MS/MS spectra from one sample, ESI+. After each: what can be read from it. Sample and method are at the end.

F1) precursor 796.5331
mass 796.5247 | I 100 | annotation C42H80KNO8P+ (precursor) / mass 738.4514 | I 2 / mass 737.4528 | I 10 | annotation C39H71KO8P+ / mass 617.5094 | I 4 | annotation C39H69O5+ / mass 599.5109 | I 1 / mass 335.2593 | I 2 | annotation C21H35O3+ / mass 184.0722 | I 7 / mass 86.0961 | I 7 | annotation C5H12N+
Annotation: Tentative composition C42H80KNO8P+. Elutes at 6.3 min.

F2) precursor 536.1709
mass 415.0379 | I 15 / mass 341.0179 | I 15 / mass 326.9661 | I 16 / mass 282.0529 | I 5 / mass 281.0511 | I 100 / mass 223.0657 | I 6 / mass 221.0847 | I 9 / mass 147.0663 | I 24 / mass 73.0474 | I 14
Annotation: Likely siloxane background ion. Elutes at 6.2 min.

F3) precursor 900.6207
mass 900.6096 | I 53 | annotation C52H87NO9P+ (precursor) / mass 185.0780 | I 6 / mass 184.0728 | I 100 | annotation C5H15NO4P+
Annotation: Tentatively the lipid PC 44:8;O2 (C52H88NO10P, [M+H-H2O]+). A better scan would help confirm this. Elutes at 6.2 min.

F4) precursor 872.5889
mass 872.5811 | I 100 | annotation C50H83NO9P+ (precursor) / mass 184.0734 | I 43 | annotation C5H15NO4P+ / mass 104.1056 | I 3
Annotation: Likely the lipid PC 42:9;O (C50H82NO9P, [M+H]+). Elutes at 5.9 min.

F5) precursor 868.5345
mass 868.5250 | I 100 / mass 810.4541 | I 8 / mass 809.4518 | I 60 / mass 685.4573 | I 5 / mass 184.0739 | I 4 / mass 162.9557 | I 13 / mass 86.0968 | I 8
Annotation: Mass differences fit C3H9N to 809.4518. Low-mass fragments fit 86.0968 C5H12N+. Elutes at 5.9 min.

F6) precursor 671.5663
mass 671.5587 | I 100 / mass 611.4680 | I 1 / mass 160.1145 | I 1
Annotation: Tentative composition C41H76NaO5+. A better scan would help confirm this. Elutes at 7.2 min.

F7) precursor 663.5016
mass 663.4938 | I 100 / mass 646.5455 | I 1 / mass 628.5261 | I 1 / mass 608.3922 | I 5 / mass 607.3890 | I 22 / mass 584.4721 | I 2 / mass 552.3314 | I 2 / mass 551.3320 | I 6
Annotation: Composition C41H68NaO5+; not identified further. Another ion of the same compound would help confirm this. Elutes at 6.7 min.

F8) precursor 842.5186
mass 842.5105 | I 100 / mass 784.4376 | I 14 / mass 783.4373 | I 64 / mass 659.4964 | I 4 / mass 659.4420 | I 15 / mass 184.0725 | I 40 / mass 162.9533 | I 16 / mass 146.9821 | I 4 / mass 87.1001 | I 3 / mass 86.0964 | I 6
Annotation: Mass differences fit C3H9N to 783.4373. Low-mass fragments fit 86.0964 C5H12N+. Elutes at 5.9 min.

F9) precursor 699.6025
mass 699.5936 | I 100 | annotation C42H83O5S+ (precursor) / mass 681.5822 | I 2 | annotation C42H81O4S+ / mass 454.3635 | I 1 / mass 448.3128 | I 1 / mass 447.3065 | I 2 / mass 430.2990 | I 1 / mass 429.3021 | I 9 | annotation C24H45O4S+ / mass 375.2903 | I 1 / mass 357.2820 | I 11 | annotation C21H41O2S+ / mass 325.3103 | I 1 | annotation C21H41O2+ / mass 269.2797 | I 2 / mass 125.1309 | I 9 / mass 123.0103 | I 4 | annotation C3H7O3S+ / mass 111.1167 | I 7 | annotation C8H15+ / mass 105.0008 | I 15 | annotation C3H5O2S+ / mass 97.0988 | I 4 / mass 89.0068 | I 4 / mass 85.1005 | I 4 | annotation C6H13+ / mass 83.0874 | I 1 / mass 77.0042 | I 2 / mass 71.0853 | I 8 | annotation C5H11+ / mass 69.0705 | I 2 | annotation C5H9+
Annotation: Tentative composition C42H83O5S+. A better scan would help confirm this. Elutes at 7.4 min.
Candidates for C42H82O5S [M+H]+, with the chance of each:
- octadecyl 3-(3-octadecoxy-3-oxopropyl)sulfinylpropanoate, CCCCCCCCCCCCCCCCCCOC(=O)CCS(=O)CCC(=O)OCCCCCCCCCCCCCCCCCC: 17%
- not listed: 83%

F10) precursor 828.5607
mass 828.5507 | I 100 | annotation C46H80NNaO8P+ (precursor) / mass 803.5419 | I 1 / mass 802.5389 | I 2 / mass 770.4873 | I 1 / mass 769.4795 | I 13 | annotation C43H71NaO8P+ / mass 646.4825 | I 1 / mass 645.4833 | I 3 / mass 184.0720 | I 1 / mass 146.9791 | I 1 / mass 86.0954 | I 2 | annotation C5H12N+ / mass 71.0716 | I 1
Annotation: C46H80NNaO8P+; most likely C46H80NO8P as [M+Na]+. No structure assigned. Elutes at 6.1 min.

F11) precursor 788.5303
mass 788.5189 | I 100 | annotation C45H75NO8P+ (precursor) / mass 745.4752 | I 3 | annotation C43H70O8P+ / mass 647.5029 | I 3 | annotation C43H67O4+ / mass 184.0728 | I 6 | annotation C5H15NO4P+ / mass 164.0101 | I 4 | annotation C4H7NO4P+
Annotation: Tentative composition C45H75NO8P+. Class: Glycerophospholipids. Elutes at 6.5 min.

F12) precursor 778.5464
mass 778.5385 | I 100 | annotation C44H77NO8P+ (precursor) / mass 719.4601 | I 7 | annotation C41H68O8P+ / mass 637.5201 | I 2 | annotation C42H69O4+ / mass 595.4719 | I 6 / mass 574.4994 | I 6 | annotation C40H64NO+ / mass 573.4950 | I 1 / mass 355.0658 | I 1 / mass 186.0808 | I 3 / mass 184.0725 | I 21 | annotation C5H15NO4P+ / mass 124.9938 | I 1 / mass 86.0950 | I 2
Annotation: Tentative composition C44H77NO8P+. Elutes at 6.0 min.

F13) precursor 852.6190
mass 852.6113 | I 100 | annotation C48H87NO9P+ (precursor) / mass 184.0744 | I 55 | annotation C12H10NO+ / mass 71.0714 | I 4
Annotation: Likely the lipid PC 40:5;O (C48H86NO9P, [M+H]+). Elutes at 6.3 min.

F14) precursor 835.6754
mass 835.6658 | I 100 | annotation C49H92N2O6P+ (precursor) / mass 818.6255 | I 2 / mass 776.5945 | I 8 | annotation C46H83NO6P+ / mass 673.6387 | I 2 / mass 651.5325 | I 3 / mass 574.4953 | I 2 | annotation C33H69NO4P+ / mass 573.3435 | I 6 / mass 523.4724 | I 5 / mass 521.4506 | I 3 / mass 506.3877 | I 2 | annotation C31H55O3P+• / mass 356.0681 | I 6 / mass 343.0129 | I 4 / mass 227.1443 | I 5 | annotation C16H19O+ / mass 185.0754 | I 3 / mass 184.0720 | I 22 | annotation C5H15NO4P+ / mass 86.0970 | I 4 | annotation C5H12N+
Annotation: C49H92N2O6P+; most likely C49H91N2O6P as [M+H]+. No structure assigned. Class: Sphingolipids. Elutes at 7.1 min.

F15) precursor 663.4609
mass 663.4528 | I 100 | annotation C42H64O4P+ (precursor) / mass 608.3953 | I 12 / mass 607.3905 | I 58 | annotation C38H56O4P+ / mass 552.3315 | I 6 / mass 551.3287 | I 27 | annotation C34H48O4P+ / mass 495.2655 | I 9 | annotation C30H40O4P+ / mass 439.2002 | I 3 | annotation C26H32O4P+
Annotation: Likely Tris(2,4-di-tert-butylphenyl)phosphate, CC(C)(C)c1ccc(OP(=O)(Oc2ccc(C(C)(C)C)cc2C(C)(C)C)Oc2ccc(C(C)(C)C)cc2C(C)(C)C)c(C(C)(C)C)c1 (C42H63O4P, [M+H]+). Class: Organic phosphoric acids and derivatives. Elutes at 6.6 min.
Candidates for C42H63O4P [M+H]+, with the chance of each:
- Tris(2,4-di-tert-butylphenyl)phosphate, CC(C)(C)c1ccc(OP(=O)(Oc2ccc(C(C)(C)C)cc2C(C)(C)C)Oc2ccc(C(C)(C)C)cc2C(C)(C)C)c(C(C)(C)C)c1: 88%
- not listed: 12%

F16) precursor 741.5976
mass 741.5912 | I 63 | annotation C42H82N2O6P+ (precursor) / mass 601.5170 | I 21 / mass 600.5081 | I 18 | annotation C35H71NO4P+ / mass 185.0745 | I 5 / mass 184.0727 | I 100 | annotation C5H15NO4P+
Annotation: Tentative composition C42H82N2O6P+. Elutes at 6.4 min.

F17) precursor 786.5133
mass 786.5041 | I 100 | annotation C43H74NNaO8P+ (precursor) / mass 758.5654 | I 1 / mass 666.4664 | I 2 / mass 645.4897 | I 2 / mass 487.2210 | I 2 | annotation C25H37NaO6P+ / mass 186.0771 | I 10 / mass 184.0720 | I 21 / mass 164.0075 | I 5 | annotation C2H8NNaO4P+
Annotation: Tentative composition C43H74NNaO8P+. Elutes at 6.3 min.

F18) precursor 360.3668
mass 360.3619 | I 100 | annotation C25H46N+ (precursor) / mass 269.3037 | I 3 / mass 268.3017 | I 38 / mass 135.1155 | I 5 / mass 91.0543 | I 75 | annotation C7H7+
Annotation: Tentatively Cetalkonium, CCCCCCCCCCCCCCCC[N+](C)(C)Cc1ccccc1 or a related isomer (C25H46N, [M]+). A better scan would help confirm this. Elutes at 6.8 min.
Candidates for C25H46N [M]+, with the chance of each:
- Cetalkonium, CCCCCCCCCCCCCCCC[N+](C)(C)Cc1ccccc1: 25%
- not listed: 75%

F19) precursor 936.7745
mass 936.7631 | I 100 | annotation C59H102NO7+ (precursor) / mass 920.7382 | I 8 | annotation C58H98NO7+ / mass 919.7440 | I 25 / mass 918.7287 | I 10 | annotation C59H98O7+• / mass 901.7314 | I 24 | annotation C59H97O6+ / mass 663.4925 | I 26 / mass 640.5051 | I 14 | annotation C41H68O5+• / mass 639.4992 | I 16 | annotation C41H67O5+ / mass 637.4830 | I 46 | annotation C41H65O5+ / mass 623.5023 | I 41 | annotation C41H67O4+ / mass 601.5140 | I 32 / mass 591.4979 | I 30 | annotation C37H67O5+ / mass 575.5067 | I 17 | annotation C40H65NO+• / mass 573.4890 | I 9 | annotation C37H65O4+ / mass 451.3821 | I 9 | annotation C31H49NO+• / mass 434.3362 | I 12 | annotation C27H46O4+• / mass 337.2716 | I 10 | annotation C21H37O3+ / mass 267.2073 | I 14 / mass 262.2209 | I 10 / mass 243.2085 | I 8 / mass 197.1310 | I 13 | annotation C15H17+ / mass 95.0472 | I 22
Annotation: Tentative composition C59H102NO7+. Elutes at 7.3 min.

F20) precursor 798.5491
mass 798.5419 | I 100 | annotation C42H82KNO8P+ (precursor) / mass 739.4695 | I 13 | annotation C39H73KO8P+ / mass 620.5362 | I 2 / mass 602.5287 | I 2 / mass 577.5174 | I 1 | annotation C37H69O4+ / mass 339.2875 | I 1 | annotation C21H39O3+ / mass 184.0714 | I 7 / mass 162.9565 | I 1 | annotation C2H5KO4P+ / mass 151.1464 | I 2
Annotation: Likely the lipid PC 34:1 (C42H82NO8P, [M+K]+). Elutes at 6.5 min.

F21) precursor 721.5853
mass 721.5775 | I 100 | annotation C42H82NaO5S+ (precursor) / mass 686.6143 | I 6 / mass 398.2779 | I 10 / mass 397.2741 | I 54 / mass 347.2912 | I 5 | annotation C21H40NaO2+
Annotation: Tentative composition C42H82NaO5S+. Another ion of the same compound would help confirm this. Elutes at 7.4 min.

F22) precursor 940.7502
mass 940.7382 | I 100 | annotation C61H98NO6+ (precursor) / mass 923.7621 | I 3 / mass 923.7037 | I 7 / mass 666.5228 | I 4 | annotation C46H68NO2+ / mass 645.4819 | I 10 / mass 641.5031 | I 7 | annotation C40H67NO5+• / mass 627.5269 | I 4 / mass 623.4921 | I 7 | annotation C40H65NO4+• / mass 621.4854 | I 8 | annotation C41H65O4+ / mass 596.4742 | I 4 / mass 595.4719 | I 22 | annotation C39H63O4+ / mass 549.4818 | I 6 / mass 337.2762 | I 5 | annotation C24H35N+• / mass 285.2222 | I 6 | annotation C20H29O+ / mass 259.2018 | I 4 / mass 161.0935 | I 5 / mass 119.0851 | I 5 | annotation C9H11+ / mass 105.0688 | I 4 | annotation C8H9+ / mass 95.0845 | I 5 | annotation C7H11+ / mass 93.0695 | I 4 | annotation C7H9+ / mass 91.0531 | I 3 | annotation C7H7+ / mass 77.0378 | I 4 | annotation C6H5+
Annotation: Tentative composition C61H98NO6+. Class: Glycerolipids. Elutes at 7.5 min.

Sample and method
Acquired on: 6560 Q-TOF LC/MS
Study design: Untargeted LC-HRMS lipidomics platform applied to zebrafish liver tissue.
Preparation in this study: Lipid extraction of zebrafish liver; LC-MS/MS on an Agilent 6560 ion mobility Q-TOF, MS2 acquisition of pooled QC samples.
Run type: pooled QC
Title: Lipidomics of zebrafish liver tissues
